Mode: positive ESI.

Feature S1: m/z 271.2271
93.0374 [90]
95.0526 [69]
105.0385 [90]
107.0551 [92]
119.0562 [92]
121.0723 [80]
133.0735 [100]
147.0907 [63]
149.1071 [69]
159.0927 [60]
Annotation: Unassigned. RT 422 s.

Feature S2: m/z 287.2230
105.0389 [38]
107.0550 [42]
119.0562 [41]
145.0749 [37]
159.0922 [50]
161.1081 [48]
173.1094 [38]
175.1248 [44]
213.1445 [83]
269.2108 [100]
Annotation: Mass differences fit H2O to 269.2108. RT 424 s.

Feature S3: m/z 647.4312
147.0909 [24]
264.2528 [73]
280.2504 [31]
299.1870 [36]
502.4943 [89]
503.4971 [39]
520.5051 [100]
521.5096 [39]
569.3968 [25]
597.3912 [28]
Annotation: No confident match or formula. RT 426 s.

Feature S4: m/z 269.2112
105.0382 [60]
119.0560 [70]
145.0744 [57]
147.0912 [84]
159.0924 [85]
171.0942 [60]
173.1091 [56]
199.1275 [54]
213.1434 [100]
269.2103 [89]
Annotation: No confident match or formula. RT 426 s.

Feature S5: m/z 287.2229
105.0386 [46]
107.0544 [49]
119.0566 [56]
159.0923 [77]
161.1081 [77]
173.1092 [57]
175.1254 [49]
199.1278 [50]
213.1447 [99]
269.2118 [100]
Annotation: Mass differences fit H2O to 269.2118. RT 427 s.

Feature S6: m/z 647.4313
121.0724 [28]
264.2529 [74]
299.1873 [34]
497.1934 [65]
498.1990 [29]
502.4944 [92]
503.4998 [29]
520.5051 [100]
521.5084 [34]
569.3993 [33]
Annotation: Unknown. RT 428 s.

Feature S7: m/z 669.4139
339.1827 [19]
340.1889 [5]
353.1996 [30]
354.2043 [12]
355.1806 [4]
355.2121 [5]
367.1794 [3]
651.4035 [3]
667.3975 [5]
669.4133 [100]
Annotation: Candidate ion formulas, none certain: C38H57N2O8+ 0.27. RT 429 s.

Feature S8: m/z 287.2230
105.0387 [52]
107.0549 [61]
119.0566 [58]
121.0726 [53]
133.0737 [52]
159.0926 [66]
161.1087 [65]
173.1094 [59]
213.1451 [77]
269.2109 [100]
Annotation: Mass differences fit H2O to 269.2109. RT 429 s.

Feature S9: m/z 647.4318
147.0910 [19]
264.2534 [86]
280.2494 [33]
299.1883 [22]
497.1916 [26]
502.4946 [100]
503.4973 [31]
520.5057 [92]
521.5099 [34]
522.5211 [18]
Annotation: No confident match or formula. RT 429 s.

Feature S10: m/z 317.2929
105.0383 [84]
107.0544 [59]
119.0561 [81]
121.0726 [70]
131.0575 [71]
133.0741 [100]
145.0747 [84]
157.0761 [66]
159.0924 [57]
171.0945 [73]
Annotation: Unassigned. RT 429 s.

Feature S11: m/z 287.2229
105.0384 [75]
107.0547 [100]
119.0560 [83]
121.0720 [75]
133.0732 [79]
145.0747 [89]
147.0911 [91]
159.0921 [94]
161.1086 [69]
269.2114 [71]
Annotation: Mass differences fit H2O to 269.2114. RT 431 s.

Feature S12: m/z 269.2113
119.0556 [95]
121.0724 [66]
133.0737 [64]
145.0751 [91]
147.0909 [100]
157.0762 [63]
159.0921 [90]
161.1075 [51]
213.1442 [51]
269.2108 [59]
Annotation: Not annotated. RT 433 s.

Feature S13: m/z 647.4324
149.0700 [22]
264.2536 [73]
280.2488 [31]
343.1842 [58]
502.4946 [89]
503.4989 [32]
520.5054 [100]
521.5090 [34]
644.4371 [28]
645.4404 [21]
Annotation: No confident match or formula. RT 434 s.

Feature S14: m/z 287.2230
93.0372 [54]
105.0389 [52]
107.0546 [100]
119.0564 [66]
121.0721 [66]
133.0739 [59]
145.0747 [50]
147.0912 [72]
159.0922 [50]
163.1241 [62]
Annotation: No confident match or formula. RT 435 s.

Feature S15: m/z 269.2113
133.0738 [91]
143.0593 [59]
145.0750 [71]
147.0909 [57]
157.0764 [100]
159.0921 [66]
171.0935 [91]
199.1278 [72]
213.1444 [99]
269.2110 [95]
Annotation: No confident match or formula. RT 438 s.

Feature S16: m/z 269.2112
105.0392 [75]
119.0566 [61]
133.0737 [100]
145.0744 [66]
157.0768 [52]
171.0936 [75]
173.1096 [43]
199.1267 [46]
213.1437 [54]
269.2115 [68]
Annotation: Unknown. RT 440 s.

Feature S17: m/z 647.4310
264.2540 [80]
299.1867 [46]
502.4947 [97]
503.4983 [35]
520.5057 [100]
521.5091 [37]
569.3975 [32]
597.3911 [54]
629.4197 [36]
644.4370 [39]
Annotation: Mass differences fit H2O to 629.4197. RT 442 s.

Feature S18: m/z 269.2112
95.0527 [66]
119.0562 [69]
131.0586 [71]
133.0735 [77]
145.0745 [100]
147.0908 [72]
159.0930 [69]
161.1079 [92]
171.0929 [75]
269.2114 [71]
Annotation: Unassigned. RT 442 s.

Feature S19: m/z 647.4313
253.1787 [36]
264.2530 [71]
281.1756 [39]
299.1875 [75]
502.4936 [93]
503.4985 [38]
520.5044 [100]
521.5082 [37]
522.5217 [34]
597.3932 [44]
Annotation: No annotation. RT 443 s.

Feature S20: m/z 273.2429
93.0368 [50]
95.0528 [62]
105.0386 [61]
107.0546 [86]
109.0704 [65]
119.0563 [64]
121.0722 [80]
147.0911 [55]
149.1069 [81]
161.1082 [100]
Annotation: No confident match or formula. RT 444 s.

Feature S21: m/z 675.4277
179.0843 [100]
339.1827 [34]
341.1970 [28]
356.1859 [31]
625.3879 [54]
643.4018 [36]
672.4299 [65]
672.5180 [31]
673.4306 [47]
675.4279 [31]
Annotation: Mass differences fit CH4O to 643.4018. RT 451 s.

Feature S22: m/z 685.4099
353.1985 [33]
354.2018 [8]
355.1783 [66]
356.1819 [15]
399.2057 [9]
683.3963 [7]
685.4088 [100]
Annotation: Composition C41H58NaO7+; not identified further. Another ion of the same compound would help confirm this. RT 452 s.

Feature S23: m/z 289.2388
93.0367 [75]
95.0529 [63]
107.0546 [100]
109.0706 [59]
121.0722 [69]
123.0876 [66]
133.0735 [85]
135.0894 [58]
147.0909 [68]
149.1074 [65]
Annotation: Small ions: 149.1074 C9H13N2+. RT 453 s.

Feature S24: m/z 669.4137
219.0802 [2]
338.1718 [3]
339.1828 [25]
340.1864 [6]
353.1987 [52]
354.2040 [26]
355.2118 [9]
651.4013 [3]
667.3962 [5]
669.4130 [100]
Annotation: No annotation. RT 453 s.

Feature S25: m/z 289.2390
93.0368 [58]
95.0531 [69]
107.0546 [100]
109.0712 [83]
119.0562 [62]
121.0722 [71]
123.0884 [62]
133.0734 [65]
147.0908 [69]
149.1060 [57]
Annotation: No confident match or formula. RT 454 s.

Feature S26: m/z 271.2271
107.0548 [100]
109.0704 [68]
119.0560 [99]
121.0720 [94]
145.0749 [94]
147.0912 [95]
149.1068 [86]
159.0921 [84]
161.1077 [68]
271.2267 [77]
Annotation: Not annotated. RT 456 s.

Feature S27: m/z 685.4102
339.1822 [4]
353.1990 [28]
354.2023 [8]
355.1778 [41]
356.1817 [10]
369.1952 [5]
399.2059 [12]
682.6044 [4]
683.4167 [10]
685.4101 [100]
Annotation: Tentative composition C41H58NaO7+. Another ion of the same compound would help confirm this. RT 457 s.

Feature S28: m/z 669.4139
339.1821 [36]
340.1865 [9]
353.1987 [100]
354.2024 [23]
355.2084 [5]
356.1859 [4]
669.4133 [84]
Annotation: Unknown. RT 458 s.

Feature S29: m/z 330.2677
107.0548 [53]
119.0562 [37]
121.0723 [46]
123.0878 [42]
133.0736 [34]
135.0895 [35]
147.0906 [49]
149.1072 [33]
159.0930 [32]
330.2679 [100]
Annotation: Unknown. RT 458 s.

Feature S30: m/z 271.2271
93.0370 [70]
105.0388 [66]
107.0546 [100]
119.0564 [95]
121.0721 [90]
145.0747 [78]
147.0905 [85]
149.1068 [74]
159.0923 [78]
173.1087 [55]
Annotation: No annotation. RT 462 s.

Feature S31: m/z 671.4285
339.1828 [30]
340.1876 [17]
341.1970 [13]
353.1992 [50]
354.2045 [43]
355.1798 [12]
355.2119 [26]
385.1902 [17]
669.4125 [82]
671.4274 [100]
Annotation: Candidate ion formulas, none certain: C38H59N2O8+ 0.74. Top candidate: [M+H]+ of C38H58N2O8. RT 463 s.

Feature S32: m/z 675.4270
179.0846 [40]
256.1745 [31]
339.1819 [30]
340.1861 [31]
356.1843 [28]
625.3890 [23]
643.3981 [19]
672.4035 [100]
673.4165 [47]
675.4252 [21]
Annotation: Mass differences fit CH4O to 643.3981. RT 467 s.

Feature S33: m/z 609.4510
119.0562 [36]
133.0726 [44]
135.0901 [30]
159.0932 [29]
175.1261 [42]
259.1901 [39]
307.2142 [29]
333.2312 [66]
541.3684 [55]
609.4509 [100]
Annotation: No confident match or formula. RT 479 s.

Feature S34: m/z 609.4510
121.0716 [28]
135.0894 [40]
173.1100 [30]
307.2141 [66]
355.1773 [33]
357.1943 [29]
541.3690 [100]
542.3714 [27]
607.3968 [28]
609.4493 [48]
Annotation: No confident match or formula. RT 482 s.

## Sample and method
Species: Sarcophyton glaucum
Instrument: maXis
Preparation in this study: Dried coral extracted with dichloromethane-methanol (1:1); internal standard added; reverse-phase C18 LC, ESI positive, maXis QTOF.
Sample metadata: latitude and longitude as deposited: 7.27 N, 134.53 E; material: soft coral tissue, dried; method: C18 reverse phase, ESI positive, maXis; genotype: clade F; extract: dichloromethane-methanol (1:1)
Project: Sarcophyton coral samples from Palau
